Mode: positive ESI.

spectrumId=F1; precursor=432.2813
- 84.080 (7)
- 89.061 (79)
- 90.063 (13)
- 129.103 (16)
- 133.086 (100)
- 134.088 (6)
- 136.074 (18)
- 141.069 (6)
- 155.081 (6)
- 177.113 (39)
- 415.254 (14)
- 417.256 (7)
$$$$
[M+NH4]+ of C18H38O10, probably Nonaethylene glycol, OCCOCCOCCOCCOCCOCCOCCOCCOCCO. Class: Organooxygen compounds. Retention time: 176 s.
Candidates for C18H38O10 [M+NH4]+, with the chance of each: Nonaethylene glycol, OCCOCCOCCOCCOCCOCCOCCOCCOCCO 0.84; not listed 0.16
Peak assignments: 89.061 C4H9O2+; 133.086 C6H13O3+; 177.113 C8H17O4+; 415.254 C18H39O10+ (NH3 lost)

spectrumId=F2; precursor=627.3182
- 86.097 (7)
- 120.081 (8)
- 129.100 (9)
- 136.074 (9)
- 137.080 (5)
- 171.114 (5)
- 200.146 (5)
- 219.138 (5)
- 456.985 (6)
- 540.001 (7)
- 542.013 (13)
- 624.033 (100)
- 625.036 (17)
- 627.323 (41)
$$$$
Fragments with one fitting formula: 120.081 C8H10N+, 86.097 C5H12N+. Retention time: 206 s.

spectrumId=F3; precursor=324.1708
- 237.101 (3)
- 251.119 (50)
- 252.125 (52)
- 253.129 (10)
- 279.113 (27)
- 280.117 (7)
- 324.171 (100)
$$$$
[M+H]+ of C19H21N3O2; a weak lead is COc1ccc(-c2nc3ccc(C)cn3c2CC(=O)N(C)C)cc1 or something close to it. Class: Azoles. Retention time: 221 s.
Candidates for C19H21N3O2 [M+H]+, with the chance of each: COc1ccc(-c2nc3ccc(C)cn3c2CC(=O)N(C)C)cc1 0.13; Cc1ccc(-c2[nH]c3cc(=O)c(C)cn3c2CC(=O)N(C)C)cc1 0.06; Cc1ccc(-c2nc3c(O)cc(C)cn3c2CC(=O)N(C)C)cc1 0.05; not listed 0.76
Peak assignments: 251.119 C16H15N2O+ (C3H7NO lost); 252.125 C16H16N2O+•; 279.113 C17H15N2O2+ (C2H7N lost); 324.171 precursor

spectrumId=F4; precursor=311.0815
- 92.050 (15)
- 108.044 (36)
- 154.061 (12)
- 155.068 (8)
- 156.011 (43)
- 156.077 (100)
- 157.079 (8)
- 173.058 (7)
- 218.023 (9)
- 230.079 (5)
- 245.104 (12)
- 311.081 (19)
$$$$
[M+H]+ of C12H14N4O4S, probably Sulfadimethoxine, COc1cc(NS(=O)(=O)c2ccc(N)cc2)nc(OC)n1. Class: Benzene and substituted derivatives. Retention time: 226 s.
Candidates for C12H14N4O4S [M+H]+, with the chance of each: Sulfadimethoxine, COc1cc(NS(=O)(=O)c2ccc(N)cc2)nc(OC)n1 0.79; sulphamoprine, COc1cc(OC)nc(NS(=O)(=O)c2ccc(N)cc2)n1 0.09; Sulfadoxine, COc1ncnc(NS(=O)(=O)c2ccc(N)cc2)c1OC 0.05; not listed 0.07
Peak assignments: 92.050 C6H6N+; 108.044 C6H6NO+; 154.061 C6H8N3O2+; 156.011 C6H6NO2S+; 156.077 C6H10N3O2+; 218.023 C6H8N3O4S+ (C6H7N lost); 245.104 C12H13N4O2+ (H2O2S lost); 311.081 precursor

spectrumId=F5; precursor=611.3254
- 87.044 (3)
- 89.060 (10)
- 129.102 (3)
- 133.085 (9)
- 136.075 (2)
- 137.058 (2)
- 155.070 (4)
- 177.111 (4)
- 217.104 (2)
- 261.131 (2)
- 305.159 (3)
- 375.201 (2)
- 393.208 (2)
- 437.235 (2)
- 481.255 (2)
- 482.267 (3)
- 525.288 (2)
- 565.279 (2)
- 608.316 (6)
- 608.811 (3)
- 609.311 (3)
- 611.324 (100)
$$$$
Fragments with one fitting formula: 155.070 C8H11O3+, 136.075 C8H10NO+, 87.044 C4H7O2+. Possible markers: 136.075 (tyrosine immonium). Retention time: 230 s.

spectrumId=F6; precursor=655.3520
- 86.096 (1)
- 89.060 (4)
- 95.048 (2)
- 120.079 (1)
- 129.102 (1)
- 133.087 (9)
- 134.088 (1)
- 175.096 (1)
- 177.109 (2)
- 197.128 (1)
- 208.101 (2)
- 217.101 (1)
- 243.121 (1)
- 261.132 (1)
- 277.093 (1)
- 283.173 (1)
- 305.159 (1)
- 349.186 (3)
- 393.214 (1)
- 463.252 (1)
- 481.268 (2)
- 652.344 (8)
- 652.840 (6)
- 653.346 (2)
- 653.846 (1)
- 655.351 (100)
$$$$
Fragments with one fitting formula: 133.087 C6H13O3+, 129.102 C6H13N2O+, 89.060 C4H9O2+. Possible markers: 133.087 (polyethylene glycol unit), 89.060 (polyethylene glycol unit). Retention time: 232 s.

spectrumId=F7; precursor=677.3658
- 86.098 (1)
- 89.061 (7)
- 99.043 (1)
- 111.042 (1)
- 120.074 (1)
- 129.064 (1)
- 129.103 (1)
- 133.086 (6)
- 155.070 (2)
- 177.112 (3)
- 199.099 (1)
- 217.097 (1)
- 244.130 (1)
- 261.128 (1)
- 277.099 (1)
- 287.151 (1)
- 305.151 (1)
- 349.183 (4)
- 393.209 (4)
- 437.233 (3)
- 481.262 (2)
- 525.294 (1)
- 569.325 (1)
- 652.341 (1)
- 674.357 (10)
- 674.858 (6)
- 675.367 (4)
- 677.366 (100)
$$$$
Fragments with one fitting formula: 155.070 C8H11O3+, 133.086 C6H13O3+, 129.103 C6H13N2O+. Possible markers: 133.086 (polyethylene glycol unit). Retention time: 236 s.

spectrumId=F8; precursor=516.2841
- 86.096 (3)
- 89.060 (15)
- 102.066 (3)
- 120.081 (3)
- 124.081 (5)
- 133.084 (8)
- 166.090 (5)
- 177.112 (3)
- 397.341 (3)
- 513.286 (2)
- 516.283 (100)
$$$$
Fragments with one fitting formula: 120.081 C8H10N+, 102.066 C3H8N3O+, 86.096 C5H12N+. Possible markers: 120.081 (phenylalanine immonium), 86.096 (leucine or isoleucine immonium). Retention time: 236 s.

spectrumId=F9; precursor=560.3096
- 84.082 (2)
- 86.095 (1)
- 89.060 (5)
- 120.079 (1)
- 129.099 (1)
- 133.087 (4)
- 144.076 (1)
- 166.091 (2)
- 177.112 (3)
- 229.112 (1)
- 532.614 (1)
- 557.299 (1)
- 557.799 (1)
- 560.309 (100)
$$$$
Fragments with one fitting formula: 133.087 C6H13O3+, 89.060 C4H9O2+. Possible markers: 133.087 (polyethylene glycol unit), 89.060 (polyethylene glycol unit). Retention time: 241 s.

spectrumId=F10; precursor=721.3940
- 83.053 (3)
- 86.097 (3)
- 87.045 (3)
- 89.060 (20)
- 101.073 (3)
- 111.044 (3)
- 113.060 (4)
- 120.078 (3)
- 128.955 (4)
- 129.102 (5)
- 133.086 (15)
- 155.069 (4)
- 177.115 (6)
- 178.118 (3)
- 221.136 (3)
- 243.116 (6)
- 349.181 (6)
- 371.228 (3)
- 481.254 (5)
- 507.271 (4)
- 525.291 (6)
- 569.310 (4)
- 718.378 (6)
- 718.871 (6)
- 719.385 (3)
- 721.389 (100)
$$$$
Fragments with one fitting formula: 133.086 C6H13O3+, 113.060 C6H9O2+, 111.044 C6H7O2+, 89.060 C4H9O2+, 86.097 C5H12N+. Possible markers: 133.086 (polyethylene glycol unit), 89.060 (polyethylene glycol unit), 86.097 (leucine or isoleucine immonium). Retention time: 241 s.

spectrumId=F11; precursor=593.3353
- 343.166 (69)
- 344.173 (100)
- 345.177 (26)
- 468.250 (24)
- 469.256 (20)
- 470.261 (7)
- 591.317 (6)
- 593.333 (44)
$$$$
Ion C33H45N4O6+, likely [M+H]+ of C33H44N4O6; structure open. Class: Tetrapyrroles and derivatives. Retention time: 244 s.
Candidates for C33H44N4O6 [M+H]+, with the chance of each: CCC1=C(C)C(=O)NC1CC1=NC(=Cc2[nH]c(CC3NC(=O)C(CC)C3C)c(C)c2CCC(=O)O)C(CCC(=O)O)=C1C (in silico) 0.12; CCC=C(C)C(Cc1[nH]c(C=C2N=C(CC3NC(=O)C(C)=C3CC)C(C)=C2CCC(=O)O)c(CCC(=O)O)c1C)NC=O 0.04; not listed 0.84
Peak assignments: 343.166 C19H23N2O4+; 344.173 C19H24N2O4+•; 468.250 C26H34N3O5+; 593.333 precursor

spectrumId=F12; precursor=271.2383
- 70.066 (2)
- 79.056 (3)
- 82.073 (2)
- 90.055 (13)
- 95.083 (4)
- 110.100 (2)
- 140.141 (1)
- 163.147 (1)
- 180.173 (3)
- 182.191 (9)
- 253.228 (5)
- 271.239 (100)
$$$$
Ion formula probably C15H31N2O2+. This scan alone may not settle the call. Retention time: 296 s.
Peak assignments: 70.066 C4H8N+; 90.055 C3H8NO2+; 182.191 C12H24N+ (C3H7NO2 lost); 253.228 C15H29N2O+ (H2O lost); 271.239 precursor

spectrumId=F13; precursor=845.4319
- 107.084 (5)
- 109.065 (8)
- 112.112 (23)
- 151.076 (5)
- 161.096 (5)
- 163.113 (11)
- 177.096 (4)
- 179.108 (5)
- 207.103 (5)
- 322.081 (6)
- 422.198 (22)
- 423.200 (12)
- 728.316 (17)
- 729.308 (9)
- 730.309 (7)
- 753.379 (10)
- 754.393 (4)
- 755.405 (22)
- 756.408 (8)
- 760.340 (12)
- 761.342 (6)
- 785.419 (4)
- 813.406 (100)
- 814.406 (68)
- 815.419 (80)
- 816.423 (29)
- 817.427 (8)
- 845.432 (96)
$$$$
Ion C46H61N4O11+, likely [M+H]+ of C46H60N4O11; structure open. Retention time: 315 s.

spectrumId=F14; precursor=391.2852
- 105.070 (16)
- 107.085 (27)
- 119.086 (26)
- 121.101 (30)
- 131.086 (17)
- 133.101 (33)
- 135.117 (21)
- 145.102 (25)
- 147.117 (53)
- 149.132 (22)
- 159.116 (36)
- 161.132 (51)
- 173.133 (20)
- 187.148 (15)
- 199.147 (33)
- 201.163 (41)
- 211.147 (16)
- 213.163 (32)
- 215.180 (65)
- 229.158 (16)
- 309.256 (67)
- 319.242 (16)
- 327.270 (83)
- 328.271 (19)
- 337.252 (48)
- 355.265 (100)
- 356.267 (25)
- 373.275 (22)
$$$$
The ion is C24H39O4+. Class: Steroids and steroid derivatives. Retention time: 325 s.
Peak assignments: 105.070 C8H9+; 107.085 C8H11+; 119.086 C9H11+; 121.101 C9H13+; 131.086 C10H11+; 133.101 C10H13+; 135.117 C10H15+; 145.102 C11H13+; 147.117 C11H15+; 149.132 C11H17+; 159.116 C12H15+; 161.132 C12H17+; 173.133 C13H17+; 187.148 C14H19+; 199.147 C15H19+; 201.163 C15H21+; 213.163 C16H21+; 215.180 C16H23+; 229.158 C16H21O+; 319.242 C24H31+ (H8O4 lost); 337.252 C24H33O+ (3 H2O lost); 373.275 C24H37O3+ (H2O lost)

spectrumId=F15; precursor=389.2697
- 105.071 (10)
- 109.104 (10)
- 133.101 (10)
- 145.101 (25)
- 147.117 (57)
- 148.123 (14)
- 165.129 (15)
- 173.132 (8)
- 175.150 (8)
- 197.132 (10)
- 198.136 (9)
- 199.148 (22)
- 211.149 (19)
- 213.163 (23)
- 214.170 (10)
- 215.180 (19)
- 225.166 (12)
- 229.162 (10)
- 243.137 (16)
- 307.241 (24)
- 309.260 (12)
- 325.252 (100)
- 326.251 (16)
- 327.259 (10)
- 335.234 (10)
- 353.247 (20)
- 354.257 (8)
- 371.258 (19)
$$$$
[M+H]+ of C24H36O4; best candidate, uncertain: 3,12-Diketocholanic acid, CC(CCC(=O)O)C1CCC2C3CCC4CC(=O)CCC4(C)C3CC(=O)C12C. Class: Steroids and steroid derivatives. Retention time: 343 s.
Candidates for C24H36O4 [M+H]+, with the chance of each: 3,12-Diketocholanic acid, CC(CCC(=O)O)C1CCC2C3CCC4CC(=O)CCC4(C)C3CC(=O)C12C 0.67; 7,12-Dioxo-5beta-cholan-24-oic acid, CC(CCC(=O)O)C1CCC2C3C(=O)CC4CCCCC4(C)C3CC(=O)C12C 0.03; not listed 0.30
Peak assignments: 105.071 C8H9+; 133.101 C10H13+; 145.101 C11H13+; 147.117 C11H15+; 173.132 C13H17+; 199.148 C15H19+; 211.149 C16H19+; 215.180 C16H23+; 325.252 C23H33O+ (CH2O2 + H2O lost); 353.247 C24H33O2+ (2 H2O lost); 371.258 C24H35O3+ (H2O lost)

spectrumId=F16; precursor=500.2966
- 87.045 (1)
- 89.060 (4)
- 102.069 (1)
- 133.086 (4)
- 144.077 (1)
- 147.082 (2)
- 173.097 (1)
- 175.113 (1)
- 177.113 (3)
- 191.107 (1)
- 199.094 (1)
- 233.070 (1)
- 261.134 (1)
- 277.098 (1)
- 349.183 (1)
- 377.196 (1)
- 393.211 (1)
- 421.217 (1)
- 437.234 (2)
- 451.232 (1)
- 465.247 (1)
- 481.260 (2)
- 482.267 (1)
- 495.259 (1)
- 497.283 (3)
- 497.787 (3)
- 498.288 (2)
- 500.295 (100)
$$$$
Fragments with one fitting formula: 144.077 C5H10N3O2+, 133.086 C6H13O3+, 89.060 C4H9O2+. Possible markers: 133.086 (polyethylene glycol unit), 89.060 (polyethylene glycol unit). Retention time: 369 s.

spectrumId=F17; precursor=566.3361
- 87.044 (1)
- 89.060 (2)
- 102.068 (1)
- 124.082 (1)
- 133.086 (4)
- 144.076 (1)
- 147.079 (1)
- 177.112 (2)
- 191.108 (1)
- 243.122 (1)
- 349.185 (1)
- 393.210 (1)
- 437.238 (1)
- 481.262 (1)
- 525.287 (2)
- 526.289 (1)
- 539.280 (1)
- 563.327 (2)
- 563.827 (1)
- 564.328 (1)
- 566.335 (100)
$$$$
Fragments with one fitting formula: 133.086 C6H13O3+, 89.060 C4H9O2+, 87.044 C4H7O2+. Possible markers: 133.086 (polyethylene glycol unit), 89.060 (polyethylene glycol unit). Retention time: 369 s.

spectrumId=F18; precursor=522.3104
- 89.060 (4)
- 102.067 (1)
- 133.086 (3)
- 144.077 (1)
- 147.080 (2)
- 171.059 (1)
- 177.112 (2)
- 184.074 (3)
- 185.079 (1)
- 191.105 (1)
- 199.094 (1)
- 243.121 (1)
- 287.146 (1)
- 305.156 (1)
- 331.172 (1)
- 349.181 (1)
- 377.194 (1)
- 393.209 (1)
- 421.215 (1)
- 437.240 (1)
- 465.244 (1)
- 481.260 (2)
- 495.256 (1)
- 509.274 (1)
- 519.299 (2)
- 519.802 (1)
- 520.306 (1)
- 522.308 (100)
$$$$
Fragments with one fitting formula: 144.077 C5H10N3O2+, 133.086 C6H13O3+, 89.060 C4H9O2+. Possible markers: 133.086 (polyethylene glycol unit), 89.060 (polyethylene glycol unit). Retention time: 370 s.

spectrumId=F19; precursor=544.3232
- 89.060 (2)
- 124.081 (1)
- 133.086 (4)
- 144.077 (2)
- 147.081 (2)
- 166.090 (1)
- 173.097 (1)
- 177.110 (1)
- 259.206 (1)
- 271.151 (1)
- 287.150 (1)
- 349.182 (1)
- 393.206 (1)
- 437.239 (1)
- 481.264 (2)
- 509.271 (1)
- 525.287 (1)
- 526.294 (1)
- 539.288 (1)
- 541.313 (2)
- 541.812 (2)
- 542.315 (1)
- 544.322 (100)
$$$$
Fragments with one fitting formula: 133.086 C6H13O3+, 89.060 C4H9O2+. Possible markers: 133.086 (polyethylene glycol unit), 89.060 (polyethylene glycol unit). Retention time: 370 s.

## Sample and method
Organism: Homo sapiens
Acquired on: maXis
Preparation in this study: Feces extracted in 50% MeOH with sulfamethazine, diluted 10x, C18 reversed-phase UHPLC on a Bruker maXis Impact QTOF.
Extract: 50% methanol
Clinical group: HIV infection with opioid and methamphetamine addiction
Treatment: with buffer
Method: C18 RP-UHPLC, Bruker maXis Impact
Material: feces
Title: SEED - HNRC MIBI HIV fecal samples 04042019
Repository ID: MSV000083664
